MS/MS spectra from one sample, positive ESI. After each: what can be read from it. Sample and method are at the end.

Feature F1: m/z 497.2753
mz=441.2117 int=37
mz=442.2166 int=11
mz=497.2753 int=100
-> Ion formula probably C26H34N8NaO+. This scan alone may not settle the call. It comes off at 343 s.
Peak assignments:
- 441.2117: C22H26N8NaO+ (loss of C4H8)
- 497.2753: C26H34N8NaO+ (precursor)

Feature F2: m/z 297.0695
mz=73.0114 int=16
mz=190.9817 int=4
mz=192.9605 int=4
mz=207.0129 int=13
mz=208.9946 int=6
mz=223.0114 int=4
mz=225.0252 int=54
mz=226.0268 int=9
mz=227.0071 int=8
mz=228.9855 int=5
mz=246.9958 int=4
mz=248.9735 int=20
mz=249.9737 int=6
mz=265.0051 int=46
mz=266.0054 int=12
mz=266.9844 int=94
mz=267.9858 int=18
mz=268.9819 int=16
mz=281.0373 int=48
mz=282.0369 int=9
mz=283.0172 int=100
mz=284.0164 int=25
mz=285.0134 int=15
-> Likely metal adduct ion. It comes off at 286 s.

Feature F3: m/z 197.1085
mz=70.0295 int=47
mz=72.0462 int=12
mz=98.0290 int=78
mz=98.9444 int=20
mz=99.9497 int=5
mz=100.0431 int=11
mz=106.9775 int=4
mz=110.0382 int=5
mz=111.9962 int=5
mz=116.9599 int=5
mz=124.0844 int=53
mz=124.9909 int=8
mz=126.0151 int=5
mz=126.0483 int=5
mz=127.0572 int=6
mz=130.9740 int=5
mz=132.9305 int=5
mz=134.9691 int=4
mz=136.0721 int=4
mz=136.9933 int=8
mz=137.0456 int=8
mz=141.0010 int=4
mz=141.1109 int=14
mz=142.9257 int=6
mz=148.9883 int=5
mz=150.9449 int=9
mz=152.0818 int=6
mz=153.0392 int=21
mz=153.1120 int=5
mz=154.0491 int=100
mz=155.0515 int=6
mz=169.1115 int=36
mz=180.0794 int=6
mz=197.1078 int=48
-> No confident match or formula. It comes off at 250 s.

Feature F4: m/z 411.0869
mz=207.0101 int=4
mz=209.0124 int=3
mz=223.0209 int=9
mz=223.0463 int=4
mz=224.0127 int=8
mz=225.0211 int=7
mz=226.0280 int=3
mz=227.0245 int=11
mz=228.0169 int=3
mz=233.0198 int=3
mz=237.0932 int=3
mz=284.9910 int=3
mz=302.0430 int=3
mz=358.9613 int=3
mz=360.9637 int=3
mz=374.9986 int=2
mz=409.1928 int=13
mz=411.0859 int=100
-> Likely inorganic or metal-containing ion. This scan alone may not settle the call. It comes off at 318 s.

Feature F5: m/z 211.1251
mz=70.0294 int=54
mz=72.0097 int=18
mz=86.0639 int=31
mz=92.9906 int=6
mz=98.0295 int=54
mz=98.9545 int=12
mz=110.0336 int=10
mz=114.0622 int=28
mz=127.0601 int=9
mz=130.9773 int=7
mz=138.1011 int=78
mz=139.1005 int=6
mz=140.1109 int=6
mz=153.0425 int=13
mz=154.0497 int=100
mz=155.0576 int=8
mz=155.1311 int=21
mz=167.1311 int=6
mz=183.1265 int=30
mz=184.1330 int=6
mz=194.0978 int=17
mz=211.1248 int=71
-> Neutral losses: NH3 to 194.0978. It comes off at 296 s.

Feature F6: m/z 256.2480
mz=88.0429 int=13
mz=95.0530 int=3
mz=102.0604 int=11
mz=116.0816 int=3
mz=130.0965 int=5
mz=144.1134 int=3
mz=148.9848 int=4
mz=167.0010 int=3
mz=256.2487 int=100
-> No confident match or formula. It comes off at 351 s.

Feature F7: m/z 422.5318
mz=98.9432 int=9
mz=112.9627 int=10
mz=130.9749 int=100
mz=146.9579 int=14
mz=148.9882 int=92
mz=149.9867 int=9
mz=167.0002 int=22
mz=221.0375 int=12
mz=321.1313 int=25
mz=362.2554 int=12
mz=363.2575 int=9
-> Likely inorganic or metal-containing ion. This scan alone may not settle the call. It comes off at 314 s.

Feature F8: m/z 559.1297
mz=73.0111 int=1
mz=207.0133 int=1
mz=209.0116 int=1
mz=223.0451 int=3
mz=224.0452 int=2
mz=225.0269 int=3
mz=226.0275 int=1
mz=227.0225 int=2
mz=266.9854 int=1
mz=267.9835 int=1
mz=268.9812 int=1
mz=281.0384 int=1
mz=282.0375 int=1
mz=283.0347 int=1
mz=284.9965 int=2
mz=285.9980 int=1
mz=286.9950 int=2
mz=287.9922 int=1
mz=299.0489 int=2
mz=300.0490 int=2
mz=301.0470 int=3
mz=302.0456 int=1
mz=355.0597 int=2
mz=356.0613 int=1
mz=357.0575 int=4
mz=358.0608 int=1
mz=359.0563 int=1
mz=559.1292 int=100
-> Ion formula probably C26H25ClN6NaO3S+. This scan alone may not settle the call. It comes off at 374 s.
Peak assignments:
- 73.0111: C3H5S+
- 559.1292: C26H25ClN6NaO3S+ (precursor)
Candidates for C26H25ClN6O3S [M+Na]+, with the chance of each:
- N#CCCN(C1CCCC1)S(=O)(=O)c1ccc(Nc2ncc3c(n2)-c2ccc(Cl)cc2NC(=O)C3)cc1: 8%
- [C-]#[N+]CCN(C1CCCC1)S(=O)(=O)c1ccc(Nc2ncc3c(n2)-c2ccc(Cl)cc2NC(=O)C3)cc1: 3%
- something else: 89%

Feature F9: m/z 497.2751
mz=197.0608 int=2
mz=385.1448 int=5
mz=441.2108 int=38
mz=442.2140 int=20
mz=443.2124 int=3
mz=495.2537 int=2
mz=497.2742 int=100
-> Ion formula probably C26H34N8NaO+. This scan alone may not settle the call. It comes off at 340 s.
Peak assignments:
- 441.2108: C22H26N8NaO+ (loss of C4H8)
- 497.2742: C26H34N8NaO+ (precursor)

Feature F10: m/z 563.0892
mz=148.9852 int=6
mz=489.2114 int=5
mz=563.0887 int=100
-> Likely inorganic or metal-containing ion. This scan alone may not settle the call. It comes off at 311 s.

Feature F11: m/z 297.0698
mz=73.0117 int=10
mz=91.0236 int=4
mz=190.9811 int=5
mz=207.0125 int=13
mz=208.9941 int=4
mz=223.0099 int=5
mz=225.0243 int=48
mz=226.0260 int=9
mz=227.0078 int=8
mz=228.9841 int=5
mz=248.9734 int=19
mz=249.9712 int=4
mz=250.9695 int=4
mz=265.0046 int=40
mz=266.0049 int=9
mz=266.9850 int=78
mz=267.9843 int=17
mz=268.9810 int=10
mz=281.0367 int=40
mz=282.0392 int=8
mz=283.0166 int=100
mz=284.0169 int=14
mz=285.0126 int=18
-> Likely metal adduct ion. It comes off at 319 s.

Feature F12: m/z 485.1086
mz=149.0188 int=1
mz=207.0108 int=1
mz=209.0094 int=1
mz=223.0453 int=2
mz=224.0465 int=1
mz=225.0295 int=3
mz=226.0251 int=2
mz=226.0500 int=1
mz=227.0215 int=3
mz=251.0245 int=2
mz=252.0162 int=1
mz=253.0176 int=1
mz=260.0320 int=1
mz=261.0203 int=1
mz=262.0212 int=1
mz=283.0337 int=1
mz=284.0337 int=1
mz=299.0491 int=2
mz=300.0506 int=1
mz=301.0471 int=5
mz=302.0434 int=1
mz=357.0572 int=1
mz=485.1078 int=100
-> Likely siloxane background ion. This scan alone may not settle the call. It comes off at 348 s.

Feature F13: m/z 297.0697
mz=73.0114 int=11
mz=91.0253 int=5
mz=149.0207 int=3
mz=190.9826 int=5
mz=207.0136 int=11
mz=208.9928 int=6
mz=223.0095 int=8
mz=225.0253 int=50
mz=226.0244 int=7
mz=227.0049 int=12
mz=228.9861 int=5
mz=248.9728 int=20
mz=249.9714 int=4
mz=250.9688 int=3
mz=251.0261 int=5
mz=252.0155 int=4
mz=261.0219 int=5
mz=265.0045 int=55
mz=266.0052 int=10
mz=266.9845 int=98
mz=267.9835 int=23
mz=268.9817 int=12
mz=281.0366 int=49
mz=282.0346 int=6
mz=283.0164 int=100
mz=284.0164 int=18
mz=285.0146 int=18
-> Likely metal adduct ion. It comes off at 348 s.

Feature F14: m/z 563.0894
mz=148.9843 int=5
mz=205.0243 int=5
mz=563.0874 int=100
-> Likely inorganic or metal-containing ion. This scan alone may not settle the call. It comes off at 308 s.

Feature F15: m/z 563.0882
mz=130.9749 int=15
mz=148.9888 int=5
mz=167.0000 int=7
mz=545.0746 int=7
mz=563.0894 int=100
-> Likely inorganic or metal-containing ion. This scan alone may not settle the call. It comes off at 309 s.

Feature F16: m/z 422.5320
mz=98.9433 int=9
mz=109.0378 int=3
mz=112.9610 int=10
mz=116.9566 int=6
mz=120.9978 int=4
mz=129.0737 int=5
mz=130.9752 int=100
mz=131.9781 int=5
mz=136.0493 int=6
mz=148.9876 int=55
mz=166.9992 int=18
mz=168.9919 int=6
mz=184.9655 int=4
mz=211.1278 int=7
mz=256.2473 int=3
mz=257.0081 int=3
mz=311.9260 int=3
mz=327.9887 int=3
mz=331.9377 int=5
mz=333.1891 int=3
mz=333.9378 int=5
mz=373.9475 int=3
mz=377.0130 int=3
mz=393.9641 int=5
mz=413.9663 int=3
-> Likely inorganic or metal-containing ion. It comes off at 279 s.

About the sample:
Acquired on: impact HD
Run type: pooled QC
Project: Human Skin Microbiome Isolates
Keywords: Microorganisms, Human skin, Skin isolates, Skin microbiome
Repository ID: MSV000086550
